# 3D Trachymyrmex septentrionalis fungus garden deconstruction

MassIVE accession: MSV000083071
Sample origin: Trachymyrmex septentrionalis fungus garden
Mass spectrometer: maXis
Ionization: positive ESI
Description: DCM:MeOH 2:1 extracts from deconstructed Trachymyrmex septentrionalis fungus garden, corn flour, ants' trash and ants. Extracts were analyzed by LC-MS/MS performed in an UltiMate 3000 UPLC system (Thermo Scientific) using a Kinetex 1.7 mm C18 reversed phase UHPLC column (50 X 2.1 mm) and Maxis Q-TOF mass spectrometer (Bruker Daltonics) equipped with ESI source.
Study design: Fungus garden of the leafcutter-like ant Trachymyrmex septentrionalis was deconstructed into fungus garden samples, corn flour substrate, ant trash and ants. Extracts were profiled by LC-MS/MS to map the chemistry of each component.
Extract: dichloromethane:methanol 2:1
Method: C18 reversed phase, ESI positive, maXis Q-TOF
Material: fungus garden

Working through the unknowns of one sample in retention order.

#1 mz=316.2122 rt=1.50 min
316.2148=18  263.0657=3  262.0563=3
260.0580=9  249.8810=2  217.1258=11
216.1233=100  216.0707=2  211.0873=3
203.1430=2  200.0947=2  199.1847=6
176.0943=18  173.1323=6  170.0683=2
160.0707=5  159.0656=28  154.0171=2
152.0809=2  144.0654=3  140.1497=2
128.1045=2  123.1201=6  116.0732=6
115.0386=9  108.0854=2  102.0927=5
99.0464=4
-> Tentatively COC(=O)CCC(=O)OCCN1C(C)(C)CC(O)CC1(C)C (C16H29NO5, [M+H]+). This scan alone may not settle the call. Estimated probability 0.57.
Structure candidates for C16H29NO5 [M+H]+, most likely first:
- COC(=O)CCC(=O)OCCN1C(C)(C)CC(O)CC1(C)C, p=0.57
- not listed, p=0.43
Annotated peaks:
- 102.0927 C5H12NO+
- 115.0386 C5H7O3+
- 159.0656 C7H11O4+
- 173.1323 C13H17+
- 216.1233 C10H18NO4+
- 316.2148 precursor

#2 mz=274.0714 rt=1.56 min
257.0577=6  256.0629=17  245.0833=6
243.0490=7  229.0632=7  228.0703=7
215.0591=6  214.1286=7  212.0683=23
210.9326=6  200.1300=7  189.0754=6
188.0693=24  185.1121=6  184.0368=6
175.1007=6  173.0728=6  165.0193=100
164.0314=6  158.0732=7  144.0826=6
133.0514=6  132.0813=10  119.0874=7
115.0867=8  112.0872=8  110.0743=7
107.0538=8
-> Ion formula probably C14H12NO5+. Estimated probability 0.62.
Structure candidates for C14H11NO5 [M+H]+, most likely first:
- O=C(O)c1cc(N=Cc2cc(O)ccc2O)ccc1O, p=0.14
- 2-(4-amino-2-hydroxybenzoyl)-5-hydroxybenzoic acid, Nc1ccc(C(=O)c2ccc(O)cc2C(=O)O)c(O)c1, p=0.04
- not listed, p=0.82
Annotated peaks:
- 165.0193 C8H5O4+
- 256.0629 C14H10NO4+ (H2O lost)

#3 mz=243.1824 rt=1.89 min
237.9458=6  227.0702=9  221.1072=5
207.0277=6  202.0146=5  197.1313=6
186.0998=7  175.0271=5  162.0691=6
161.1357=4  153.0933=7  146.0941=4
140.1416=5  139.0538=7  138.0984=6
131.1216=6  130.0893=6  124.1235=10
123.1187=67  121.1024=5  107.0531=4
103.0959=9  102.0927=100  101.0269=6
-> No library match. Formula: undetermined. Small ions: 121.1024 C9H13+, 102.0927 C5H12NO+.
